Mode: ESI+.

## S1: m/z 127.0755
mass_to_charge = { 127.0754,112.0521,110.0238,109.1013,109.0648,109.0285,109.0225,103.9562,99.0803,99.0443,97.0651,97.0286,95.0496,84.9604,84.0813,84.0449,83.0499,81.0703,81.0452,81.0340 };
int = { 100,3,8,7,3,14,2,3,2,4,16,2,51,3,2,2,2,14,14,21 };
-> Small ions: 97.0651 C6H9O+, 95.0496 C6H7O+, 81.0340 C5H5O+. No formula scored well. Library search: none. RT 312 s.

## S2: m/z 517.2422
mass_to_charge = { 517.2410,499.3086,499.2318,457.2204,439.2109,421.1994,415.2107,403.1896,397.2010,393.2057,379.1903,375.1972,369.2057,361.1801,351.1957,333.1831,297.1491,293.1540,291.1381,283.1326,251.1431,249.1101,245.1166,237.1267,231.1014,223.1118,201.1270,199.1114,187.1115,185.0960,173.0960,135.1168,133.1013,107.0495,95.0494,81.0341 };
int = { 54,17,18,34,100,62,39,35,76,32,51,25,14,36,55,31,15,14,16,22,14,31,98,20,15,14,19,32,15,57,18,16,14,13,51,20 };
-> Small ions: 135.1168 C10H15+, 95.0494 C6H7O+, 81.0341 C5H5O+. No formula scored well. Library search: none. RT 312 s.

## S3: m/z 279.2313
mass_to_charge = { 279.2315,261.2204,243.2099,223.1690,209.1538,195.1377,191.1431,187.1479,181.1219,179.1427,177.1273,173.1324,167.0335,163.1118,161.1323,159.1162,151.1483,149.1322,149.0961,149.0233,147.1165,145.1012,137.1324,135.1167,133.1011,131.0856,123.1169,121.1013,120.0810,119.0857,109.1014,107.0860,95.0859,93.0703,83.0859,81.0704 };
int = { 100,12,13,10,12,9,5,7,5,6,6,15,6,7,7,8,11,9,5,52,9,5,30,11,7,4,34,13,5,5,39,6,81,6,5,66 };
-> Small ions: 109.1014 C8H13+, 95.0859 C7H11+, 81.0704 C6H9+. No formula scored well. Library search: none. RT 312 s.

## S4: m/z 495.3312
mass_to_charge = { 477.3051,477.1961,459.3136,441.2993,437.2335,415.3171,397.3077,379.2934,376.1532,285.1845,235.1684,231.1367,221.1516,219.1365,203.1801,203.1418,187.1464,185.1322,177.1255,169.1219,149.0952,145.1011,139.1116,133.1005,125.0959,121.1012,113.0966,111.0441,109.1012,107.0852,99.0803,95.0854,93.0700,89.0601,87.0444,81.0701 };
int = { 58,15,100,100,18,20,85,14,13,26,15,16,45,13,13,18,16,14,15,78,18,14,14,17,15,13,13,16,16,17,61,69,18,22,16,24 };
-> Small ions: 99.0803 C6H11O+, 95.0854 C7H11+, 81.0701 C6H9+. No formula scored well. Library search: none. RT 314 s.

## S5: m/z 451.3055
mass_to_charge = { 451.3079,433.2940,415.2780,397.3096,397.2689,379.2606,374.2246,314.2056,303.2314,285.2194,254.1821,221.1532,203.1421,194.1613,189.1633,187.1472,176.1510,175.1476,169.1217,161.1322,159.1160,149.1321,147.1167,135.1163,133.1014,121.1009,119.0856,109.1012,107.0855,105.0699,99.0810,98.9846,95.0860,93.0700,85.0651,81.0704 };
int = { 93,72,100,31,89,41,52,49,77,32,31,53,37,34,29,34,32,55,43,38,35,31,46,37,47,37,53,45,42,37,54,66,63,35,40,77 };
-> Small ions: 99.0810 C6H11O+, 95.0860 C7H11+, 81.0704 C6H9+. No formula scored well. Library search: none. RT 315 s.

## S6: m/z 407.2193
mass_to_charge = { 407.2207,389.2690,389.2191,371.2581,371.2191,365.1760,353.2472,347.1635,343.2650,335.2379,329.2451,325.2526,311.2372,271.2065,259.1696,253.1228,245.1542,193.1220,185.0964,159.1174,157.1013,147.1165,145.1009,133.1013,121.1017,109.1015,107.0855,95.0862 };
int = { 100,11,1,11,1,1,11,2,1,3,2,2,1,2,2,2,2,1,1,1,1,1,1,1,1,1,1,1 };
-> Small ions: 157.1013 C12H13+, 133.1013 C10H13+, 107.0855 C8H11+. No formula scored well. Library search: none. RT 316 s.

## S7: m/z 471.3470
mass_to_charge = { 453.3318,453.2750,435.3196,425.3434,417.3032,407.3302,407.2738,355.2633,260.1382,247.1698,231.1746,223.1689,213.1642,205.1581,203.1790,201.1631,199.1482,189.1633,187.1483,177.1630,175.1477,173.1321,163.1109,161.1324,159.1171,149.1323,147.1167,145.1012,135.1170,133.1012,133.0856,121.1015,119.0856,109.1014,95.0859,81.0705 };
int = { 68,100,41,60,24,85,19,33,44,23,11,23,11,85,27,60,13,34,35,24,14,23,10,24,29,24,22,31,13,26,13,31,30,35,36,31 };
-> Small ions: 121.1015 C9H13+, 109.1014 C8H13+, 95.0859 C7H11+. No formula scored well. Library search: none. RT 316 s.

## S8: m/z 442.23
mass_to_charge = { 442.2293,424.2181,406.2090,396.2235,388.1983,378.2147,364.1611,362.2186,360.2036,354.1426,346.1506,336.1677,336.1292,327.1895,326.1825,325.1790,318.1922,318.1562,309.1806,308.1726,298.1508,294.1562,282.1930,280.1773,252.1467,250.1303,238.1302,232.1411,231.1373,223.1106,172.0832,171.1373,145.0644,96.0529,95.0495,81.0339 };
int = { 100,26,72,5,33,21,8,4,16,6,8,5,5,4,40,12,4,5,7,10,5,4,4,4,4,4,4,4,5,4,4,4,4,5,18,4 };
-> Small ions: 95.0495 C6H7O+, 81.0339 C5H5O+. No formula scored well. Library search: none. RT 318 s.

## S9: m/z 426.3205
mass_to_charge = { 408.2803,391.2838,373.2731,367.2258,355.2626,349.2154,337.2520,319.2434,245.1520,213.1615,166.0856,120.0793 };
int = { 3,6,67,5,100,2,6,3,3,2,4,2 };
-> No formula scored well. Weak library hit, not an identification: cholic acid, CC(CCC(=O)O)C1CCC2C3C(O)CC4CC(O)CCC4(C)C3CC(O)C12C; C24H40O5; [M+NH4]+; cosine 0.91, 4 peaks. RT 319 s.

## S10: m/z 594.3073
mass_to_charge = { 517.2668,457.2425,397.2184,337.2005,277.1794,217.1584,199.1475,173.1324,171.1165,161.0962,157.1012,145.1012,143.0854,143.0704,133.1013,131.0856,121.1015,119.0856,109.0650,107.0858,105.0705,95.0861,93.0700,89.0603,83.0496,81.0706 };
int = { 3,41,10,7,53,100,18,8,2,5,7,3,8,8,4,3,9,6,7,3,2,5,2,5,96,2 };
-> Small ions: 143.0854 C11H11+, 121.1015 C9H13+, 83.0496 C5H7O+. No formula scored well. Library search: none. RT 319 s.

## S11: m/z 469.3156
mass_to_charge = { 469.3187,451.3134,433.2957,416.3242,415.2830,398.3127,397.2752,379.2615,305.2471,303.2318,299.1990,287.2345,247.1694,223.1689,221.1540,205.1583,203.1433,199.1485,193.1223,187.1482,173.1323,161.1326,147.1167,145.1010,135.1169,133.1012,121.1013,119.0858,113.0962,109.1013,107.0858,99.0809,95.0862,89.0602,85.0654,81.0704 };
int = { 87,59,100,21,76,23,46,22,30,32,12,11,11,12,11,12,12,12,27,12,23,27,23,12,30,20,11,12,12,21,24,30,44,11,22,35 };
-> Small ions: 135.1169 C10H15+, 99.0809 C6H11O+, 81.0704 C6H9+. No formula scored well. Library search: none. RT 319 s.

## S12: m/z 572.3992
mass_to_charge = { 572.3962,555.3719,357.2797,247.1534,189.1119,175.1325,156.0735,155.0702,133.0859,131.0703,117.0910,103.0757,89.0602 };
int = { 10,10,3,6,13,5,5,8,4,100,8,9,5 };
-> Small ions: 155.0702 C8H11O3+, 131.0703 C6H11O3+, 103.0757 C5H11O2+. No formula scored well. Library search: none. RT 320 s.

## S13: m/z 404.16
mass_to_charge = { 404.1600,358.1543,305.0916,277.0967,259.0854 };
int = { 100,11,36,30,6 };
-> No formula scored well. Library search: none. RT 320 s.

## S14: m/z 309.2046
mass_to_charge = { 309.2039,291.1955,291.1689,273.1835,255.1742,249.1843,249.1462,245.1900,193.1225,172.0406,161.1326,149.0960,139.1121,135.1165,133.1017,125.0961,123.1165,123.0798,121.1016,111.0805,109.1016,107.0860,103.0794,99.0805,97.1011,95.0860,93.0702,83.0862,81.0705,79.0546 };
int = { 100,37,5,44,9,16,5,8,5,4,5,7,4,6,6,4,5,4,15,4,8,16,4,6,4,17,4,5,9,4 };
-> Small ions: 121.1016 C9H13+, 107.0860 C8H11+, 95.0860 C7H11+. No formula scored well. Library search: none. RT 321 s.

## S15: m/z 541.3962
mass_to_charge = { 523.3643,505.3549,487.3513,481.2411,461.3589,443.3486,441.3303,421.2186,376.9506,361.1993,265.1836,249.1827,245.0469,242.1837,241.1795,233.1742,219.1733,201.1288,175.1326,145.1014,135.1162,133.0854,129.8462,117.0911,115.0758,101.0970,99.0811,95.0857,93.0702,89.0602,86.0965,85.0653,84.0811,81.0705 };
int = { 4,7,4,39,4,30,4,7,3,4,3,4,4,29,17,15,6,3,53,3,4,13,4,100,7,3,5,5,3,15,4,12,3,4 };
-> Small ions: 117.0911 C6H13O2+, 89.0602 C4H9O2+, 85.0653 C5H9O+. No formula scored well. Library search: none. RT 321 s.

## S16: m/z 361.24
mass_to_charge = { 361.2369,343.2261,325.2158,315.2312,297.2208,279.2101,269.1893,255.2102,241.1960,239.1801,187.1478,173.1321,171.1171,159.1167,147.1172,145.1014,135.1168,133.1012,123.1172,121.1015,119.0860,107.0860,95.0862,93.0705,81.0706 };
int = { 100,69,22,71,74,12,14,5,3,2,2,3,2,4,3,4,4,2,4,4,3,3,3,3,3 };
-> Small ions: 159.1167 C12H15+, 135.1168 C10H15+, 121.1015 C9H13+. No formula scored well. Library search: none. RT 323 s.

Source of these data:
Organism or sample type: Homo sapiens
Acquired on: Q Exactive
Material: feces
Method: Q Exactive
Dataset: AMG SeedGrant
Keywords: fecal, American gut, uk gut
Accession: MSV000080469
